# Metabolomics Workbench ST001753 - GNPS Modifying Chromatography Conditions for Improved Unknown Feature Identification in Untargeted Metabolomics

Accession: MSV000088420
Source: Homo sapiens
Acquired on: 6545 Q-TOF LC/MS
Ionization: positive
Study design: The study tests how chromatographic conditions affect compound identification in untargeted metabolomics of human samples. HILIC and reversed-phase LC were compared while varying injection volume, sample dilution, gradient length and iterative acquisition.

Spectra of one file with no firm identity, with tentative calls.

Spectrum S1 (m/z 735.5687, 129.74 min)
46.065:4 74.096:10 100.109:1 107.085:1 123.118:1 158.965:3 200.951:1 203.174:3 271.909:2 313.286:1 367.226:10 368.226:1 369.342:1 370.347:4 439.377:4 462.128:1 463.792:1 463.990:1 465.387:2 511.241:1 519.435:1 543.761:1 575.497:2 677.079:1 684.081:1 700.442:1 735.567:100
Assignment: By mass alone: 107.085 C8H11+, 74.096 C4H12N+, 46.065 C2H8N+.

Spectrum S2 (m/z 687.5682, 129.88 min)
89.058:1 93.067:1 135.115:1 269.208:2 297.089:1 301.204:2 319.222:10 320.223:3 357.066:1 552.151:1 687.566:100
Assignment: Probably CE 18:2;O, C45H76O3, as [M+Na]+.
Annotated peaks: m/z 269.208 C14H30NaO3+ | m/z 319.222 C18H32NaO3+ | m/z 687.566 C45H76NaO3+ (precursor)

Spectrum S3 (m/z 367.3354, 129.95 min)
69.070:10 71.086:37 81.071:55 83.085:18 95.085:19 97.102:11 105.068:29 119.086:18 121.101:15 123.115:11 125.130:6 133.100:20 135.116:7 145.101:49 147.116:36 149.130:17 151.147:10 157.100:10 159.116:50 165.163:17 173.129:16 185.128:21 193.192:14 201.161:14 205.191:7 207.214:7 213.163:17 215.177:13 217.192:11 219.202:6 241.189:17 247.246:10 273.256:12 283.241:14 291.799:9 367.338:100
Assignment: Candidate ion formulas, none certain: C27H43+ (65% of fragment height). Under C27H43+: fragments: 283.241 C21H31+, 273.256 C20H33+, 213.163 C16H21+, 165.163 C12H21+, 159.116 C12H15+, 157.100 C12H13+, 147.116 C11H15+, 145.101 C11H13+, 135.116 C10H15+, 121.101 C9H13+, 119.086 C9H11+, 97.102 C7H13+, 95.085 C7H11+, 83.085 C6H11+, 81.071 C6H9+, 71.086 C5H11+, 69.070 C5H9+.

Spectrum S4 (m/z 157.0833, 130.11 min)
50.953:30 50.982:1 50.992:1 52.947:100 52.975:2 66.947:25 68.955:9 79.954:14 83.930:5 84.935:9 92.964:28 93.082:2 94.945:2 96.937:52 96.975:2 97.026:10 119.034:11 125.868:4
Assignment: Reads as inorganic or metal-containing ion. A better scan would help confirm this.

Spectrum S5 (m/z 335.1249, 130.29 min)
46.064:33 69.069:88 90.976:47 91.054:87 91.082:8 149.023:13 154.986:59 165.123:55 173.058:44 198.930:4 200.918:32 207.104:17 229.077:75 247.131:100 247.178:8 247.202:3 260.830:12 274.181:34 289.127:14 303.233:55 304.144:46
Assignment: By mass alone: 91.054 C7H7+, 69.069 C5H9+. Commonly read as 91.054 (benzyl or tropylium), though other structures fit.

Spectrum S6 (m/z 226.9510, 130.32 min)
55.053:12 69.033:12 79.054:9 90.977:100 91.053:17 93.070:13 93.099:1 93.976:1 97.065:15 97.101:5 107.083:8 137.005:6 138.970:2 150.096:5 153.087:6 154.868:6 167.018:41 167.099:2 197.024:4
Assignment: Not annotated.

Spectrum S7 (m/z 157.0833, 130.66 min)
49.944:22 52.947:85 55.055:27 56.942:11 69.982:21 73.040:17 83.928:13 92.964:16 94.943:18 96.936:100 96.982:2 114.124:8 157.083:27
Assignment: Reads as inorganic or metal-containing ion.

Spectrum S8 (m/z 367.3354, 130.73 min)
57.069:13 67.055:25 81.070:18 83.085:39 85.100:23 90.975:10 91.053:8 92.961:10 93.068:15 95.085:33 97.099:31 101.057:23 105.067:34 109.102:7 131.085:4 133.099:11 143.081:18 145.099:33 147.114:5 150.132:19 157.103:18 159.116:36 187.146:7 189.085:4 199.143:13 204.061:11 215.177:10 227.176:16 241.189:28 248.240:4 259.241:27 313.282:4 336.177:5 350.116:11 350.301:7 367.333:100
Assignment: The ion is C27H43+.

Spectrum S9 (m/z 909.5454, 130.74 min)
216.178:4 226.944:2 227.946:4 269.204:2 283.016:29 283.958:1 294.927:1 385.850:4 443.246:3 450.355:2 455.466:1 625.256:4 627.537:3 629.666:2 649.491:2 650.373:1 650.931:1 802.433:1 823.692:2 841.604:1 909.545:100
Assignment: C47H83NaO13P+; most likely C47H83O13P as [M+Na]+. No structure assigned. Likely class: Glycerophospholipids.

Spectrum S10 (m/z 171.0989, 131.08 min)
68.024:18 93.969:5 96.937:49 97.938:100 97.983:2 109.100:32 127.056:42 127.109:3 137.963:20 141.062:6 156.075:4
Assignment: By mass alone: 109.100 C8H13+, 68.024 C2H2N3+.

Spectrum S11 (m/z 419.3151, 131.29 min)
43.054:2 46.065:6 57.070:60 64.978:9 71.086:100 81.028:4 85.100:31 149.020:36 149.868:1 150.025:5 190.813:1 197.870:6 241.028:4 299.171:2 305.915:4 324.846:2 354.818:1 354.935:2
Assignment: Ion formula probably C26H43O4+. This spectrum alone may not be enough to confirm it.
Annotated peaks: m/z 57.070 C4H9+ | m/z 71.086 C5H11+ | m/z 85.100 C6H13+

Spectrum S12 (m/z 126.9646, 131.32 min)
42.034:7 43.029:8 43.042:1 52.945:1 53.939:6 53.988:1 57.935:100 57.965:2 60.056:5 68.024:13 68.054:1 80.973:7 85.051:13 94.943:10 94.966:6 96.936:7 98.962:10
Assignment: Reads as inorganic or metal-containing ion.

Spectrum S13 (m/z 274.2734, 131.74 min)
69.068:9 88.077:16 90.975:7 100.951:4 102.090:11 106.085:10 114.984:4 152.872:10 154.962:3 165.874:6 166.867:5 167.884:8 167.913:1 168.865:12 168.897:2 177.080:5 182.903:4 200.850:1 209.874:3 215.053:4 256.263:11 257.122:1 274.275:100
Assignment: The ion is C16H36NO2+.

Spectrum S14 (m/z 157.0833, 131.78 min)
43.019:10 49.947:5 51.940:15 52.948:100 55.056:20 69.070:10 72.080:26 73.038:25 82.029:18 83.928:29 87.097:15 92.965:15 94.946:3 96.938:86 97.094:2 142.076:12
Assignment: Reads as inorganic or metal-containing ion.

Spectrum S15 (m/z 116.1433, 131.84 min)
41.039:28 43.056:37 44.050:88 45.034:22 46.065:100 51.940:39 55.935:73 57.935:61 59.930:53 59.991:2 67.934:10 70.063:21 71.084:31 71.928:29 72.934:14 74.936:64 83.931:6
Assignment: C7H18N+; most likely C7H17N as [M+H]+. No structure assigned. Some main peaks are unassigned, so the spectrum may be mixed.
